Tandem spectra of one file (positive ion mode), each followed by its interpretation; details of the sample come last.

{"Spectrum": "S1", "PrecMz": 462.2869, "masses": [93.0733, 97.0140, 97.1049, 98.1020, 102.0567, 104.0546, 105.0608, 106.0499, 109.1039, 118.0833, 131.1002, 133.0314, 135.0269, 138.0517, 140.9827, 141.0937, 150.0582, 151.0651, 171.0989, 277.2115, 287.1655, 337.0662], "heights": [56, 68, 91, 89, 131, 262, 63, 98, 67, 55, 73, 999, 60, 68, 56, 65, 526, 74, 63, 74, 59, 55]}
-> Best ion formula, uncertain: C23H44NO6S+. A better scan would help confirm this. Estimated probability 0.70. RT = 5.6 min.
Peak assignments: 287.1655 C15H27O3S+; 150.0582 C5H12NO2S+; 135.0269 C8H7S+; 133.0314 C5H9O2S+; 106.0499 C3H8NO3+; 97.0140 CH5O5+

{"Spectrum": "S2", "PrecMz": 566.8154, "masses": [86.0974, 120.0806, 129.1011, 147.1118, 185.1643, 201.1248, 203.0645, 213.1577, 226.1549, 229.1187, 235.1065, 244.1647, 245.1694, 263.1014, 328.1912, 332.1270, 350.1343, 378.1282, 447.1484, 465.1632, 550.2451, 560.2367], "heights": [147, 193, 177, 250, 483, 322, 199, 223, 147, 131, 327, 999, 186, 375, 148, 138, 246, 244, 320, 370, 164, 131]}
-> Fragments with one fitting formula: 147.1118 C6H15N2O2+, 120.0806 C8H10N+, 86.0974 C5H12N+. Often a marker: 120.0806 (phenylalanine immonium); isomers are possible. No confident formula. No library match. RT = 5.6 min

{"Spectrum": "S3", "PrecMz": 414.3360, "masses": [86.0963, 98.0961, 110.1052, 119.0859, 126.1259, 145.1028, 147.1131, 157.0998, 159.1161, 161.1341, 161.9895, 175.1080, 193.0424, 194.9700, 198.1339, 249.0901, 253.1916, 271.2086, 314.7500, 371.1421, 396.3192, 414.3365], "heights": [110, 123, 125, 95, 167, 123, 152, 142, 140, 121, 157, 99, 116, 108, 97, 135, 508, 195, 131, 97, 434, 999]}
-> The ion is C27H44NO2+. Some main peaks are unassigned, so the spectrum may be mixed. RT = 5.7 min

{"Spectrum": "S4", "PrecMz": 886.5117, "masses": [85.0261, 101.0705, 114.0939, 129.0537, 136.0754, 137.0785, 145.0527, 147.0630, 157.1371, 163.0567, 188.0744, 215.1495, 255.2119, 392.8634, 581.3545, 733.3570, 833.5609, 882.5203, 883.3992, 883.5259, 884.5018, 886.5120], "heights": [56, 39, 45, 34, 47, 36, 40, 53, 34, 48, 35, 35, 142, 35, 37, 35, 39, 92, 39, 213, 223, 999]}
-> Fragments with one fitting formula: 101.0705 C4H9N2O+. No confident formula. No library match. RT = 5.7 min

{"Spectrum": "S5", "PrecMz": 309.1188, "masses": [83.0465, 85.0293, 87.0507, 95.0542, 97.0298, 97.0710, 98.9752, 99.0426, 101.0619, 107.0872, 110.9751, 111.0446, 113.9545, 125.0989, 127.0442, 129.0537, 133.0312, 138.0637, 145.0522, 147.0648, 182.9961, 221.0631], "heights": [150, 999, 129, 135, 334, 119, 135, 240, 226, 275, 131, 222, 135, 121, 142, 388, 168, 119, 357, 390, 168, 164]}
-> The ion is C12H21O9+. Some main peaks are unassigned, so the spectrum may be mixed. RT = 5.8 min

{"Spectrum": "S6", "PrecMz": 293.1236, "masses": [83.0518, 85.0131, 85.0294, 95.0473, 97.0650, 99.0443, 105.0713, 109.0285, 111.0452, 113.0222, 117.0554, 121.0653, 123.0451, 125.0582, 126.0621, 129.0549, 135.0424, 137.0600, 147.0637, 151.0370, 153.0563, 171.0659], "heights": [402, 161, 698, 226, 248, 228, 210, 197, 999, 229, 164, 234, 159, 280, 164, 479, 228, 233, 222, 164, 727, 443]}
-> Best ion formula, uncertain: C12H21O8+. A better scan would help confirm this. RT = 5.8 min

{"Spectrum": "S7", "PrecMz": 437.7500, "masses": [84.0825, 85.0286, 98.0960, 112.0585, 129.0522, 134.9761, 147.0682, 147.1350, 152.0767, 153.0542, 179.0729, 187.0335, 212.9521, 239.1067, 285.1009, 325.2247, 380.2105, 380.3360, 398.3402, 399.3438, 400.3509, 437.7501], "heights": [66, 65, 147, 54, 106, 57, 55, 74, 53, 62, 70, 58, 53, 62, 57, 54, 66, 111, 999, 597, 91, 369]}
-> Fragments with one fitting formula: 98.0960 C6H12N+, 85.0286 C4H5O2+. No confident formula. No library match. RT = 5.9 min

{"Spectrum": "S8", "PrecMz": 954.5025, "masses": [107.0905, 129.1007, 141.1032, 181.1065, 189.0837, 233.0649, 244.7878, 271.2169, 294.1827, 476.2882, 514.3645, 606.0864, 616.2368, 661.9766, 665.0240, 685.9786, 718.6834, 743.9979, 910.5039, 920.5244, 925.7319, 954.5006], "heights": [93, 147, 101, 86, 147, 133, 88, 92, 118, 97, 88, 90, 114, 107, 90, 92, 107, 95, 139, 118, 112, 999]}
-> The ion is C48H76NO18+. A better scan would help confirm this. RT = 5.9 min

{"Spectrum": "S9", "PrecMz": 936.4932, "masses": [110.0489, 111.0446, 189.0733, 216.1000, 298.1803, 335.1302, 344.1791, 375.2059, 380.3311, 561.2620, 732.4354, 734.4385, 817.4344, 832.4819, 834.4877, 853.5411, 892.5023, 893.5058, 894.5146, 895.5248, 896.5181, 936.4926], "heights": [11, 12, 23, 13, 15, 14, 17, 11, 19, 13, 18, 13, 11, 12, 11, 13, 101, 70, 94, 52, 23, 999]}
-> Best ion formula, uncertain: C48H74NO17+. Another ion of the same compound would help confirm this. Estimated probability 0.71. RT = 6.0 min.
Peak assignments: 936.4926 C48H74NO17+ (precursor); 892.5023 C47H74NO15+ (loss of CO2); 832.4819 C45H70NO13+; 817.4344 C44H65O14+; 734.4385 C44H62O9+•; 380.3311 C27H42N+; 375.2059 C21H29NO5+•; 344.1791 C24H24O2+•; 335.1302 C24H17NO+•; 298.1803 C19H24NO2+; 111.0446 C6H7O2+

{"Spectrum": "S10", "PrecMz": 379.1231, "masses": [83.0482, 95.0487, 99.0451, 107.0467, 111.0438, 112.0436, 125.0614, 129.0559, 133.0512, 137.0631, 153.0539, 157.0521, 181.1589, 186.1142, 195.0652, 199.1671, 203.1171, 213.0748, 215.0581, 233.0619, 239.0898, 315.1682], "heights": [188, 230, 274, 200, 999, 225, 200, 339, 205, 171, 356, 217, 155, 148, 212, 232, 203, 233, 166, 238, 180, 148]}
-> Best ion formula, uncertain: C15H23O11+. RT = 6.0 min

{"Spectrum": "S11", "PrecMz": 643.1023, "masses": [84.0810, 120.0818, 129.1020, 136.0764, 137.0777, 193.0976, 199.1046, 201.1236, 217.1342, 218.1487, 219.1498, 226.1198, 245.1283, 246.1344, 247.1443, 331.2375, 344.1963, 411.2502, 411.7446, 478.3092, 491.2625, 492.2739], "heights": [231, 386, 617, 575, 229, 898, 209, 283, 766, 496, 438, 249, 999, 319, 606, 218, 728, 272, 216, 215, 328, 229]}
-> Fragments with one fitting formula: 136.0764 C8H10NO+, 84.0810 C5H10N+. Often a marker: 136.0764 (tyrosine immonium), 84.0810 (lysine or pipecolate immonium); isomers are possible. No confident formula. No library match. RT = 6.1 min

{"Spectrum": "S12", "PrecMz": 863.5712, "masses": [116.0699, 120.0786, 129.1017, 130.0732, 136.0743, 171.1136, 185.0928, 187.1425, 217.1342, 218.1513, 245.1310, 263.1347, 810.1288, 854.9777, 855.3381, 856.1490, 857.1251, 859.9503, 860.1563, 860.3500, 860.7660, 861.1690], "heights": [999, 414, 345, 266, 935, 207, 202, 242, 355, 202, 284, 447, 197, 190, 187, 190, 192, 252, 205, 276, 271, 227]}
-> Fragments with one fitting formula: 116.0699 C5H10NO2+. No confident formula. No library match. RT = 6.2 min

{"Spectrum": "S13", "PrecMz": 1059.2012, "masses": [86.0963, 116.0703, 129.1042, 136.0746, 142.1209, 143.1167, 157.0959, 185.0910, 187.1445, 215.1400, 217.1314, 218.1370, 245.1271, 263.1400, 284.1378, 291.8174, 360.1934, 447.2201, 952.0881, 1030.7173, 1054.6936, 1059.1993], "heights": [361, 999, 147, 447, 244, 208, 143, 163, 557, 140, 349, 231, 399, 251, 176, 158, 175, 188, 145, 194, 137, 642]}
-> Fragments with one fitting formula: 116.0703 C5H10NO2+, 86.0963 C5H12N+. Often a marker: 86.0963 (leucine or isoleucine immonium); isomers are possible. No confident formula. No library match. RT = 6.3 min

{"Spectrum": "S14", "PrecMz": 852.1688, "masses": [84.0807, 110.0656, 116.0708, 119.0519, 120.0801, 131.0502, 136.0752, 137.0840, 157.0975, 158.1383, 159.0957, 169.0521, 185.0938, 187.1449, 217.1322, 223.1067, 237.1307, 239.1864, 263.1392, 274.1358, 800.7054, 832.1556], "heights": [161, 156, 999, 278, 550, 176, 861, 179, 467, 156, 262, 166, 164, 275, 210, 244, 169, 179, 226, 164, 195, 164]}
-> Fragments with one fitting formula: 120.0801 C8H10N+, 116.0708 C5H10NO2+, 84.0807 C5H10N+. Often a marker: 120.0801 (phenylalanine immonium), 84.0807 (lysine or pipecolate immonium); isomers are possible. No confident formula. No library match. RT = 6.4 min

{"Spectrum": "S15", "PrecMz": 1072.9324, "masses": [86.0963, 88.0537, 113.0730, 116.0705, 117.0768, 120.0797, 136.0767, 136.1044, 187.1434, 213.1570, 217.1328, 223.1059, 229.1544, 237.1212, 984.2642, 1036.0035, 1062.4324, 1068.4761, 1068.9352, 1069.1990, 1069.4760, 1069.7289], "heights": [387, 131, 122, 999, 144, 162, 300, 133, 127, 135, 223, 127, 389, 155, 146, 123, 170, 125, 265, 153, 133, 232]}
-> Fragments with one fitting formula: 116.0705 C5H10NO2+, 86.0963 C5H12N+. Often a marker: 86.0963 (leucine or isoleucine immonium); isomers are possible. No confident formula. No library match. RT = 6.4 min

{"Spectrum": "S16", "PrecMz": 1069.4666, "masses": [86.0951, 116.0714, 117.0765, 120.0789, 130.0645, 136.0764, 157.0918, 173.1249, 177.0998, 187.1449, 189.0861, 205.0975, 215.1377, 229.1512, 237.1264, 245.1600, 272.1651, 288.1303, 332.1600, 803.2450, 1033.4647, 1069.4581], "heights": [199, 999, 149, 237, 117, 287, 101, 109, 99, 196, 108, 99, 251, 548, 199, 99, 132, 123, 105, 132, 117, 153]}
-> Fragments with one fitting formula: 136.0764 C8H10NO+, 130.0645 C9H8N+, 116.0714 C5H10NO2+. Often a marker: 136.0764 (tyrosine immonium); isomers are possible. No confident formula. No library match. RT = 6.4 min

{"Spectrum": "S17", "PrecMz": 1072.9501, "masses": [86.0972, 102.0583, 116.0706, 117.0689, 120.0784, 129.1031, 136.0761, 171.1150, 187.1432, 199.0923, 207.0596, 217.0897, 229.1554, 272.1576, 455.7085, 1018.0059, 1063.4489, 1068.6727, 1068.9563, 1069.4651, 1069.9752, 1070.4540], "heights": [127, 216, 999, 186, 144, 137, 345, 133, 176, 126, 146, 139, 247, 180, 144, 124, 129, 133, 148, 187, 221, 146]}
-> Fragments with one fitting formula: 136.0761 C8H10NO+, 129.1031 C6H13N2O+, 116.0706 C5H10NO2+, 86.0972 C5H12N+. Often a marker: 136.0761 (tyrosine immonium); isomers are possible. No confident formula. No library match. RT = 6.4 min

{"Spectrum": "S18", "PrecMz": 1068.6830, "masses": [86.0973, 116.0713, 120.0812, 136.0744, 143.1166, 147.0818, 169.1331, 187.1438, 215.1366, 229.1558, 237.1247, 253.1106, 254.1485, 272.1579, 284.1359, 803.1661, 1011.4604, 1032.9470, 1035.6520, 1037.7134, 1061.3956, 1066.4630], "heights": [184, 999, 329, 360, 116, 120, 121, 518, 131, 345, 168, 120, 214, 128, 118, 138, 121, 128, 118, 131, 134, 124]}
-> Fragments with one fitting formula: 120.0812 C8H10N+, 116.0713 C5H10NO2+, 86.0973 C5H12N+. Often a marker: 120.0812 (phenylalanine immonium), 86.0973 (leucine or isoleucine immonium); isomers are possible. No confident formula. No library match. RT = 6.5 min

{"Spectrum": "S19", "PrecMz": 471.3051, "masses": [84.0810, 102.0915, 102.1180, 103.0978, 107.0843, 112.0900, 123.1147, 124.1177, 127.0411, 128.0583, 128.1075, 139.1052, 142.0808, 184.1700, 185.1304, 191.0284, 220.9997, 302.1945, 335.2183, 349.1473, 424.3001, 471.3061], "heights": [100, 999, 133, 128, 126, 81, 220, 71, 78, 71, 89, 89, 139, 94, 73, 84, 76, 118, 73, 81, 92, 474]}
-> Best ion formula, uncertain: C24H43N2O7+. A better scan would help confirm this. Estimated probability 0.51. RT = 6.6 min.
Peak assignments: 471.3061 C24H43N2O7+ (precursor); 335.2183 C15H31N2O6+; 302.1945 C15H28NO5+; 184.1700 C11H22NO+; 128.1075 C7H14NO+; 102.0915 C5H12NO+; 84.0810 C5H10N+

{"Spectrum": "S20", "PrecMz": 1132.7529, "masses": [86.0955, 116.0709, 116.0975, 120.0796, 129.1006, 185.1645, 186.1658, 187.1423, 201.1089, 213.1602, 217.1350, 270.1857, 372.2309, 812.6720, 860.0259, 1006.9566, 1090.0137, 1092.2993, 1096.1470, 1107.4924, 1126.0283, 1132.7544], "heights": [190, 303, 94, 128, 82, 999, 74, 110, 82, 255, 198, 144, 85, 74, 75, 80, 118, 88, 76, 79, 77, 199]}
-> Fragments with one fitting formula: 116.0709 C5H10NO2+, 86.0955 C5H12N+. Often a marker: 86.0955 (leucine or isoleucine immonium); isomers are possible. No confident formula. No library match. RT = 6.6 min

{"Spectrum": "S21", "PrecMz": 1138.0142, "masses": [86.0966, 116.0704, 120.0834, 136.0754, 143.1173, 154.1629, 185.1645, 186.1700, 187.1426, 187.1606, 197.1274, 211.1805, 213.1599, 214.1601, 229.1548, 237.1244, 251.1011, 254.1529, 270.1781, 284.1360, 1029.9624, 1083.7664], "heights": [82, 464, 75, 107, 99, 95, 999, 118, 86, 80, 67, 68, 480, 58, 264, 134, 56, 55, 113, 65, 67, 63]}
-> Fragments with one fitting formula: 116.0704 C5H10NO2+, 86.0966 C5H12N+. No confident formula. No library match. RT = 6.9 min

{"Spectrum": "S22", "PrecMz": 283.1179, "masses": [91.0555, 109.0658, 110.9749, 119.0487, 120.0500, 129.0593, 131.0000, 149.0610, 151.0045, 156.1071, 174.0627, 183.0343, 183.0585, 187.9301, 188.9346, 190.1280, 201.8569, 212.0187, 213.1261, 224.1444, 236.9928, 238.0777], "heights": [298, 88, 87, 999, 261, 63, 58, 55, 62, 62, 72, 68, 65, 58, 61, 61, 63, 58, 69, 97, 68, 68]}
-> C14H19O6+; most likely C14H18O6 as [M+H]+. No structure assigned. Estimated probability 0.78. RT = 7.0 min.
Peak assignments: 119.0487 C8H7O+

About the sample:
Species: Solanum tuberosum
Instrument: maXis Impact
Run details: method: C18 reversed-phase, positive polarity, maXis Impact; treatment: raw (unprocessed); material: potato tuber; strain: Russet Burbank; flesh color: White
Project: Potato Metabolites - C18-LC-MS/MS - Positive Polarity
Keywords: Potato metabolites
Repository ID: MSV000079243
